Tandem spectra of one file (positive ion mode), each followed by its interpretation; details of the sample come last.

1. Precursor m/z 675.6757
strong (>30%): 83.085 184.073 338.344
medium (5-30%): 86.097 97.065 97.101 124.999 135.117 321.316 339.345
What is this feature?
The ion at 338.344 would be the monomer if this is a proton-bound dimer. By mass alone: 135.117 C10H15+, 97.101 C7H13+, 86.097 C5H12N+, 83.085 C6H11+. Observed at 4.7 min.

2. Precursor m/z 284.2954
strong (>30%): 284.297 [C18H38NO+ (precursor)]
medium (5-30%): 79.054 [C6H7+] 81.068 84.082 [C5H10N+] 210.222 [C14H28N+] 266.288
weak (<5%): 97.088 238.880
Identity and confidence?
Ion C18H38NO+, likely [M+H]+ of C18H37NO; structure open. Observed at 4.7 min.

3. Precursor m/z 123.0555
strong (>30%): 80.049 [C5H6N+] 123.056 [C6H7N2O+ (precursor)]
medium (5-30%): 78.031 81.055 81.068 96.047 106.022
Identity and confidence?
Likely Nicotinamide, NC(=O)c1cccnc1 (C6H6N2O, [M+H]+). A better scan would help confirm this. Observed at 4.9 min.
Candidates for C6H6N2O [M+H]+, with the chance of each: Nicotinamide, NC(=O)c1cccnc1 (81%); other (19%)

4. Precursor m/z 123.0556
strong (>30%): 80.049 [C5H6N+] 96.043 [C5H6NO+] 123.055 [C6H7N2O+ (precursor)]
medium (5-30%): 78.035 79.052 84.044 [C4H6NO+]
weak (<5%): 106.026
Identity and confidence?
Likely Nicotinamide, NC(=O)c1cccnc1 (C6H6N2O, [M+H]+). Likely class: Pyridines and derivatives. Observed at 5.0 min.
Candidates for C6H6N2O [M+H]+, with the chance of each: Nicotinamide, NC(=O)c1cccnc1 (89%); other (11%)

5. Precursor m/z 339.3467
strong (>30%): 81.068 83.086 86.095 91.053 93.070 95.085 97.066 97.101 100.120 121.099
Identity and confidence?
By mass alone: 97.101 C7H13+, 95.085 C7H11+, 93.070 C7H9+, 83.086 C6H11+. Observed at 5.1 min.

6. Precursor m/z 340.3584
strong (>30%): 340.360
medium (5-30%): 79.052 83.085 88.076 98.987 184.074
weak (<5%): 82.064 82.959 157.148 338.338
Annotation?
Candidate ion formulas, none certain: C22H46NO+ (score 0.47, explains 36%). By mass alone: 88.076 C4H10NO+, 83.085 C6H11+. Observed at 5.1 min.

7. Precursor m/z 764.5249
strong (>30%): 184.074
medium (5-30%): 81.070 [C6H9+] 86.096 [C5H12N+] 91.054 [C7H7+] 93.069 [C7H9+] 125.001 185.076 337.273 [C21H37O3+] 623.503 [C41H67O4+] 624.510 [C37H71NO4P+]
Best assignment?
Ion formula probably C43H75NO8P+. Likely class: Glycerophospholipids. Observed at 5.4 min.

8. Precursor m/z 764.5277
strong (>30%): 184.074
medium (5-30%): 81.071 [C6H9+] 86.097 [C5H12N+] 91.055 [C7H7+] 93.069 [C7H9+] 95.085 [C7H11+] 105.070 [C8H9+] 125.000 185.078 623.511
Best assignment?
Ion formula probably C43H75NO8P+. A better scan would help confirm this. Observed at 5.4 min.

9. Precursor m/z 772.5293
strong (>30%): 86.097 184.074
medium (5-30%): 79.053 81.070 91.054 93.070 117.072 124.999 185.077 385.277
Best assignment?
By mass alone: 93.070 C7H9+, 91.054 C7H7+, 86.097 C5H12N+, 81.070 C6H9+. Observed at 5.4 min.

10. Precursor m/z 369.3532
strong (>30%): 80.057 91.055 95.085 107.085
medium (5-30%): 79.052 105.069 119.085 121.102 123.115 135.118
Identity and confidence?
Ion formula probably C27H45+. Observed at 5.5 min.

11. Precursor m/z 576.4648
strong (>30%): 105.000 [C3H5O2S+]
medium (5-30%): 77.004 85.101 [C6H13+] 106.001 123.011 [C3H7O3S+] 531.408 [C30H59O5S+]
weak (<5%): 87.024 89.005 91.054 [C7H7+] 161.128
What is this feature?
Ion formula probably C32H66NO5S+. Observed at 5.6 min.
Candidates for C32H62O5S [M+NH4]+, with the chance of each: CCCCCCCCCCCCCCOC(=O)CCS(=O)CCC(=O)OCCCCCCCCCCCC (in silico) (10%); other (90%)

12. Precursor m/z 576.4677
strong (>30%): 105.000 [C3H5O2S+]
medium (5-30%): 77.005 [C2H5OS+] 83.085 [C6H11+] 85.101 [C6H13+] 86.095 345.214 531.413
weak (<5%): 106.002 106.992 252.286
Annotation?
Ion formula probably C32H66NO5S+. Observed at 5.6 min.
Candidates for C32H62O5S [M+NH4]+, with the chance of each: CCCCCCCCCCCCCCOC(=O)CCS(=O)CCC(=O)OCCCCCCCCCCCC (in silico) (10%); other (90%)

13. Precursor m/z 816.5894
strong (>30%): 184.074
medium (5-30%): 86.096 [C5H12N+] 125.000 185.077
Best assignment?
Ion formula probably C46H84NNaO7P+. Likely class: Glycerophospholipids. Observed at 5.6 min.

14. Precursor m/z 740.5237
strong (>30%): 79.053 81.070 [C6H9+] 91.054 [C7H7+] 95.085 [C7H11+] 184.074 313.274 [C19H37O3+] 599.504 [C39H67O4+] 600.506
medium (5-30%): 105.069 [C8H9+] 119.085 [C9H11+]
Best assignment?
Ion formula probably C41H75NO8P+. Likely class: Glycerophospholipids. Observed at 5.6 min.

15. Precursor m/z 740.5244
strong (>30%): 79.054 [C6H7+] 81.070 [C6H9+] 91.053 [C7H7+] 95.086 [C7H11+] 184.073 313.275 599.504 [C39H67O4+] 600.509
medium (5-30%): 105.071 [C8H9+] 282.283
Annotation?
Ion formula C41H75NO8P+; adduct and structure open. Likely class: Glycerophospholipids. A better scan would help confirm this. Observed at 5.7 min.

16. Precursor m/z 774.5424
strong (>30%): 184.074
medium (5-30%): 79.054 [C6H7+] 81.071 86.096 [C5H12N+] 91.055 [C7H7+] 93.070 [C7H9+] 95.086 [C7H11+] 121.102 [C9H13+] 125.000 385.273
What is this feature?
Ion formula probably C45H77NO7P+. Observed at 6.1 min.

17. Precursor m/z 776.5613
strong (>30%): 86.096 [C5H12N+] 184.074
medium (5-30%): 79.055 [C6H7+] 81.070 [C6H9+] 91.055 [C7H7+] 93.070 [C7H9+] 95.085 [C7H11+] 105.070 [C8H9+] 125.000 385.276
What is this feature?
Ion formula probably C45H79NO7P+. Likely class: Glycerophospholipids. Observed at 6.9 min.

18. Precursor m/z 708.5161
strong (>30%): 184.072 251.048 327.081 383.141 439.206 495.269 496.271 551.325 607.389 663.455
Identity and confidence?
Candidate ion formulas, none certain: C37H75NO9P+ (score 0.53, explains 82%). Top candidate: [M+H]+ of C37H74NO9P. Assuming C37H75NO9P+: assigned ions: 663.455 C35H68O9P+, 495.269 C23H44O9P+, 439.206 C19H36O9P+. Losses from the precursor: C2H7N to 663.455. Observed at 6.9 min.

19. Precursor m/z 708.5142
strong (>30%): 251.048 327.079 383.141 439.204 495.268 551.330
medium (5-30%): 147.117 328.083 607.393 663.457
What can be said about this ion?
Losses from the precursor: C2H7N to 663.457. By mass alone: 147.117 C11H15+. Observed at 7.0 min.

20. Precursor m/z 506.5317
strong (>30%): 268.301 [C18H38N+] 506.528 [C34H68NO+ (precursor)]
medium (5-30%): 83.085 [C6H11+] 96.087 97.103 102.092 [C5H12NO+] 256.263 [C16H34NO+] 269.305 408.418 [C27H54NO+] 504.527
Annotation?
Ion C34H68NO+, likely [M+H]+ of C34H67NO; structure open. A better scan would help confirm this. Observed at 7.0 min.
Candidates, with the chance of each: N-[(Z)-octadec-9-enyl]hexadecanamide, CCCCCCCCC=CCCCCCCCCNC(=O)CCCCCCCCCCCCCCC as [M+H]+ (31%); N-[(2S,3R)-3-hydroxyoctadecan-2-yl]hexadecanamide, CCCCCCCCCCCCCCCC(=O)NC(C)C(O)CCCCCCCCCCCCCCC as [M+H-H2O]+ (3%); other (66%)

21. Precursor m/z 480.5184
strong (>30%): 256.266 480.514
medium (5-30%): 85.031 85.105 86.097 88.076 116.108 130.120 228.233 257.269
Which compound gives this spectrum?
By mass alone: 116.108 C6H14NO+, 88.076 C4H10NO+, 86.097 C5H12N+. Possible markers: 86.097 (leucine or isoleucine immonium). Observed at 7.0 min.

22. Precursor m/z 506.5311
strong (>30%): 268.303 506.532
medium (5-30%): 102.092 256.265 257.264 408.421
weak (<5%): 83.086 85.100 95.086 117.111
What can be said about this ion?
Ion formula probably C34H68NO+. Observed at 7.0 min.

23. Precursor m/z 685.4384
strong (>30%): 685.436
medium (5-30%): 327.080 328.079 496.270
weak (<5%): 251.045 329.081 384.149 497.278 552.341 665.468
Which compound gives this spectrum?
Ion formula C42H63NaO4P+; adduct and structure open. Another ion of the same compound would help confirm this. Observed at 7.0 min.

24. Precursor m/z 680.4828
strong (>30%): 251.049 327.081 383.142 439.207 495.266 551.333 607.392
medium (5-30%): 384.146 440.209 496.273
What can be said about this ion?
Ion formula probably C42H67NO4P+. Observed at 7.0 min.

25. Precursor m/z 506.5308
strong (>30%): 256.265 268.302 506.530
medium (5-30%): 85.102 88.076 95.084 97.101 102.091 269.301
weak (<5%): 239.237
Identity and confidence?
Ion formula probably C34H68NO+. A better scan would help confirm this. Observed at 7.0 min.

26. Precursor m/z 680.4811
strong (>30%): 327.078 383.142 [C22H24O4P+] 439.203 [C26H32O4P+] 495.266 [C30H40O4P+] 551.328 [C34H48O4P+] 607.393 [C38H56O4P+]
medium (5-30%): 147.117 [C11H15+] 251.048 440.208 496.271
What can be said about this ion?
Likely Tris(2,4-di-tert-butylphenyl)phosphate, CC(C)(C)c1ccc(OP(=O)(Oc2ccc(C(C)(C)C)cc2C(C)(C)C)Oc2ccc(C(C)(C)C)cc2C(C)(C)C)c(C(C)(C)C)c1 (C42H63O4P, [M+NH4]+). Likely class: Organic phosphoric acids and derivatives. Observed at 7.0 min.
Candidates for C42H63O4P [M+NH4]+, with the chance of each: Tris(2,4-di-tert-butylphenyl)phosphate, CC(C)(C)c1ccc(OP(=O)(Oc2ccc(C(C)(C)C)cc2C(C)(C)C)Oc2ccc(C(C)(C)C)cc2C(C)(C)C)c(C(C)(C)C)c1 (71%); other (29%)

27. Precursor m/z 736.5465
strong (>30%): 184.074
medium (5-30%): 75.100 86.096 [C5H12N+] 125.000 185.077
weak (<5%): 104.106
Identity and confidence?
A weak lead: PC 31:0;O, C39H78NO9P, [M+H]+. Observed at 7.0 min.

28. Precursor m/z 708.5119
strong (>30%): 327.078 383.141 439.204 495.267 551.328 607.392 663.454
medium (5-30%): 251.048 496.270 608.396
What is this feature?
Losses from the precursor: C2H7N to 663.454. Observed at 7.1 min.

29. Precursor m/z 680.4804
strong (>30%): 251.048 327.080 383.141 [C22H24O4P+] 439.204 [C26H32O4P+] 495.267 [C30H40O4P+] 551.328 [C34H48O4P+] 607.392 [C38H56O4P+] 663.457
medium (5-30%): 496.271 552.333
Annotation?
Likely Tris(2,4-di-tert-butylphenyl)phosphate, CC(C)(C)c1ccc(OP(=O)(Oc2ccc(C(C)(C)C)cc2C(C)(C)C)Oc2ccc(C(C)(C)C)cc2C(C)(C)C)c(C(C)(C)C)c1 (C42H63O4P, [M+NH4]+). Likely class: Organic phosphoric acids and derivatives. Observed at 7.1 min.
Candidates for C42H63O4P [M+NH4]+, with the chance of each: Tris(2,4-di-tert-butylphenyl)phosphate, CC(C)(C)c1ccc(OP(=O)(Oc2ccc(C(C)(C)C)cc2C(C)(C)C)Oc2ccc(C(C)(C)C)cc2C(C)(C)C)c(C(C)(C)C)c1 (71%); other (29%)

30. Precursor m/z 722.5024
strong (>30%): 86.097 [C5H12N+] 184.074 327.078 383.142 439.205 [C19H36O9P+] 495.267 685.436
medium (5-30%): 551.330 [C27H52O9P+] 607.392 [C31H60O9P+] 686.442
What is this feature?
Probably PC 29:1;O2, C37H72NO10P, as [M+H]+. Observed at 7.1 min.

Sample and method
Source: Mus musculus
Acquired on: maXis
Preparation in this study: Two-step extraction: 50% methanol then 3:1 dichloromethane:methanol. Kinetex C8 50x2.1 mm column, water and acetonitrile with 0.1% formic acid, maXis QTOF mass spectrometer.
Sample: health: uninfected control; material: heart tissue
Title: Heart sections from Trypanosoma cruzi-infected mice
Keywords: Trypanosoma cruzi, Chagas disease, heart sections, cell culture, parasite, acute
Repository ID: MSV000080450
